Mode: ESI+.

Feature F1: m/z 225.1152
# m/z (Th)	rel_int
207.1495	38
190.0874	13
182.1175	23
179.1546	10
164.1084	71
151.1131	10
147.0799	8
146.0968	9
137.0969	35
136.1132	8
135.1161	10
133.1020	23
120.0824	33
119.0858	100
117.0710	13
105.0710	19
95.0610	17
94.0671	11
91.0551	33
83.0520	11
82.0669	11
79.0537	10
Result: Small ions: 151.1131 C10H15O+, 146.0968 C10H12N+, 136.1132 C9H14N+, 133.1020 C10H13+, 120.0824 C8H10N+, 119.0858 C9H11+, 117.0710 C9H9+, 105.0710 C8H9+, 95.0610 C5H7N2+, 91.0551 C7H7+. Often a marker: 120.0824 (phenylalanine immonium), 91.0551 (benzyl or tropylium); isomers are possible. Elutes at 187 s.

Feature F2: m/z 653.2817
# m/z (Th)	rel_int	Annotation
610.2949	10
609.2913	25	C32H41N4O8+ (CO2 lost)
591.2852	9	C32H39N4O7+ (CH2O3 lost)
468.2141	17	C25H30N3O6+
456.2159	8	C24H30N3O6+
438.2019	9
329.1509	13	C18H21N2O4+
323.1571	20
321.1440	43
313.1196	24	C17H17N2O4+
305.1558	8	C21H21O2+
303.1390	13	C21H19O2+
288.1434	20
287.1407	100	C16H19N2O3+
183.0843	9
182.0806	78
164.0715	48	C9H10NO2+
154.0854	9
148.0766	42	C9H10NO+
142.0866	91	C7H12NO2+
140.0718	55	C7H10NO2+
124.0771	19	C7H10NO+
Result: Tentative composition C33H41N4O10+. Elutes at 188 s.

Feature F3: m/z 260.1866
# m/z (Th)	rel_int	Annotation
260.1881	10	C13H26NO4+ (precursor)
258.2079	10
240.1957	16
230.1032	7
222.1852	11
212.0903	8
201.1671	14
200.1644	100	C11H22NO2+ (C2H4O2 lost)
182.1532	34
179.1081	8	C11H15O2+ (C2H11NO2 lost)
170.0808	9
154.1601	9	C10H20N+
137.0967	7	C9H13O+
133.1023	7	C10H13+
120.0823	7
119.0861	7	C9H11+
112.0767	26
105.0703	9	C8H9+
101.0607	12	C5H9O2+
100.1130	8
100.0757	17
84.0822	11
Result: Tentative composition C13H26NO4+. This spectrum alone may not be enough to confirm it. Elutes at 189 s.

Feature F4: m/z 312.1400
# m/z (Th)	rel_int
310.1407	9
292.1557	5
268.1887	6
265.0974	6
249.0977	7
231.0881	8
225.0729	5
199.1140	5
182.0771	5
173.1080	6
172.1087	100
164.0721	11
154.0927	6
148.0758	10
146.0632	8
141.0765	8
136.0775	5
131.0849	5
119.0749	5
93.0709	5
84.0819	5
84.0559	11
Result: Small ions: 173.1080 C11H13N2+, 136.0775 C8H10NO+. Elutes at 191 s.

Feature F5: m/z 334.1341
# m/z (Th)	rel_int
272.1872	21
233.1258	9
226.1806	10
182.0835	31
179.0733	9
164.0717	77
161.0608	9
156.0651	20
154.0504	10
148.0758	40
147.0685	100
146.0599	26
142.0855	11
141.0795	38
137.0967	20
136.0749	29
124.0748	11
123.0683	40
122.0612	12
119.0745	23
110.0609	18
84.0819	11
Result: Small ions: 122.0612 C7H8NO+, 84.0819 C5H10N+. Elutes at 191 s.

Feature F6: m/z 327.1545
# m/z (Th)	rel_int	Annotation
274.1152	4
264.1255	7	C14H18NO4+ (CH5NO2 lost)
250.1070	11	C13H16NO4+ (C2H7NO2 lost)
222.1117	8
182.0817	9	C9H12NO3+
165.0740	14
164.0713	100	C9H10NO2+
137.0787	5
136.0764	51	C8H10NO+
Result: Tentative composition C15H23N2O6+. This scan alone may not settle the call. Elutes at 194 s.

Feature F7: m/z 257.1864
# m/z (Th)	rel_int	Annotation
257.1857	75	C13H25N2O3+ (precursor)
239.1754	22	C13H23N2O2+ (H2O lost)
229.0604	10
221.1669	11	C13H21N2O+ (2 H2O lost)
213.1610	12	C11H21N2O2+ (C2H4O lost)
212.1689	7
211.0527	11
194.1553	10	C12H20NO+ (CH5NO2 lost)
186.1487	29	C10H20NO2+ (C3H5NO lost)
183.0586	15
169.1420	14
168.1394	100	C10H18NO+ (C3H7NO2 lost)
165.0715	8
155.0587	6
145.1013	7	C11H13+
135.1169	6	C10H15+
133.1015	7	C10H13+
123.0793	6
121.1013	8	C9H13+
105.0728	8
95.0875	7
91.0563	8
Result: Tentative composition C13H25N2O3+. Elutes at 204 s.

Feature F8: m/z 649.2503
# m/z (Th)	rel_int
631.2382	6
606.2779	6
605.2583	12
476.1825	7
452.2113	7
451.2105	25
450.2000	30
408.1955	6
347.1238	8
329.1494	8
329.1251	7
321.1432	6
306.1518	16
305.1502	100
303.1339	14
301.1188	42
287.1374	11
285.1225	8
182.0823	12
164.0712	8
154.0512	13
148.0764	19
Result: Tentative formulas, best first: C27H41N2O16+, score 0.15. Elutes at 209 s.

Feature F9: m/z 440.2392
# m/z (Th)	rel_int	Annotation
440.2398	100	C21H34N3O7+ (precursor)
438.2553	8
396.2451	13
395.2378	27
394.2342	89	C20H32N3O5+ (CH2O2 lost)
380.2288	4
379.2204	6
376.2231	8
367.2210	4
299.1022	10	C13H17NO7+•
156.0784	8	C6H10N3O2+
110.0723	38	C5H8N3+
101.0621	4
95.0622	6
Result: Likely formula C21H33N3O7 ([M+H]+, ion C21H34N3O7+). Elutes at 210 s.

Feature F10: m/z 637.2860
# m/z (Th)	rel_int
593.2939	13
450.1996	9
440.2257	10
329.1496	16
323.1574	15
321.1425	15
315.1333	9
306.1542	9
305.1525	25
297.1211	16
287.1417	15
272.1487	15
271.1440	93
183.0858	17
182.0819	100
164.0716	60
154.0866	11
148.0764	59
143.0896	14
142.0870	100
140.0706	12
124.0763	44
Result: Tentative formulas, best first: C31H40F3N4O7+, score 0.10. Elutes at 220 s.

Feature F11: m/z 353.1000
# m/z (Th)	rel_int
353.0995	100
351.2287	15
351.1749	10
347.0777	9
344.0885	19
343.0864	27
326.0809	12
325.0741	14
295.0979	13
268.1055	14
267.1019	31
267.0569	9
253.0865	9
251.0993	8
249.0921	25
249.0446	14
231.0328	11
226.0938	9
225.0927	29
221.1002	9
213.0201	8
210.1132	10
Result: The ion is C18H18NaO6+. Another ion of the same compound would help confirm this. Elutes at 224 s.

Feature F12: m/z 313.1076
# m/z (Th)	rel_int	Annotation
295.0970	27	C18H15O4+ (H2O lost)
277.0868	23	C18H13O3+ (2 H2O lost)
271.0981	4	C16H15O4+ (C2H2O lost)
268.1059	17
267.1019	100	C17H15O3+ (CH2O2 lost)
253.0868	10	C16H13O3+ (C2H4O2 lost)
250.0953	12
249.0918	63	C17H13O2+ (CH2O2 + H2O lost)
239.1077	7	C16H15O2+ (C2H2O3 lost)
226.0948	8
225.0916	53	C15H13O2+ (C3H4O3 lost)
222.1002	7
221.0970	40	C16H13O+ (C2H4O4 lost)
211.0757	7	C14H11O2+
210.0684	13	C14H10O2+•
207.0807	21	C15H11O+
203.0860	5	C16H11+
197.0965	9	C14H13O+
179.0860	10	C14H11+
173.0606	14	C11H9O2+
145.0655	8	C10H9O+
107.0505	10	C7H7O+
Result: Likely formula C18H16O5 ([M+H]+, ion C18H17O5+). Elutes at 224 s.

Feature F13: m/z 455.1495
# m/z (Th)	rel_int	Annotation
453.2696	5
362.1106	25
361.1078	100	C22H17O5+ (C6H6O lost)
350.1108	7
349.1077	28	C21H17O5+
343.0981	13	C22H15O4+
333.1098	5
315.1041	7	C21H15O3+
291.1030	8	C19H15O3+
268.0698	16
267.0664	86	C16H11O4+
255.0651	21	C15H11O4+
252.0755	12
251.0703	29	C16H11O3+
240.0762	5
239.0710	26	C15H11O3+
225.0556	5	C14H9O3+
215.0722	14	C13H11O3+
199.0771	13	C13H11O2+
123.0461	5
108.0533	7
107.0502	94	C7H7O+
Result: Likely formula C28H22O6 ([M+H]+, ion C28H23O6+). Elutes at 226 s.
Structure candidates for C28H22O6 [M+H]+, most likely first: 0.12 Ampelopsin F, Oc1ccc(C2c3c(O)cc(O)cc3C3c4c(O)cc(O)cc4C2C3c2ccc(O)cc2)cc1; 0.07 Oc1ccc(CC2=C(c3cc(O)cc(O)c3)C(c3ccc(O)cc3)c3c(O)cc(O)cc32)cc1; 0.04 Pallidol, Oc1ccc(C2c3c(O)cc(O)cc3C3C(c4ccc(O)cc4)c4c(O)cc(O)cc4C23)cc1; 0.03 Ampelopsin D, Oc1ccc(C=C2c3cc(O)cc(O)c3C(c3cc(O)cc(O)c3)C2c2ccc(O)cc2)cc1; 0.74 not listed

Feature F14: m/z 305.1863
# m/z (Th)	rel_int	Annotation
303.0516	7
245.1631	20
245.1296	8	C14H17N2O2+ (C3H8O lost)
211.0757	11
181.1057	14
180.1020	100	C10H14NO2+
167.0881	6
166.0852	16
162.0926	11	C10H12NO+
161.1324	6	C12H17+
147.0819	8	C10H11O+
138.0927	20	C8H12NO+
131.0870	8	C10H11+
124.0765	25	C7H10NO+
121.0901	14	C8H11N+•
120.0821	16	C8H10N+
108.0815	25	C7H10N+
107.0493	10	C7H7O+
105.0705	9	C8H9+
95.0870	11	C7H11+
93.0702	10	C7H9+
79.0548	5	C6H7+
Result: Tentative composition C17H25N2O3+. This spectrum alone may not be enough to confirm it. Elutes at 227 s.

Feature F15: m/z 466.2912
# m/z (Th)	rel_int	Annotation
466.2913	76	C24H40N3O6+ (precursor)
464.2758	15
463.2816	7
463.2534	4
450.2903	4
449.2756	4
448.2822	5	C24H38N3O5+ (H2O lost)
420.2845	9
287.0543	6
175.0769	4	C11H11O2+
159.0832	4
157.0796	8
156.0774	100	C6H10N3O2+
145.1014	5	C11H13+
144.1040	14
137.0603	5	C8H9O2+
137.0463	6	C4H9O5+
136.0617	12	C4H10NO4+
133.0658	5	C9H9O+
111.0738	6
110.0722	72	C5H8N3+
109.0653	4	C7H9O+
Result: Tentative composition C24H40N3O6+. Elutes at 229 s.

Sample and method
Study organism: Rhinoceros
Instrument: maXis
Preparation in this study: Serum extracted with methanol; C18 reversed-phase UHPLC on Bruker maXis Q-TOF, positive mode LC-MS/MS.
Sample: extract: methanol; material: serum
Dataset: SD Zoo - Rhino serum - 2020
Tags: Rhino, serum metabolome
Repository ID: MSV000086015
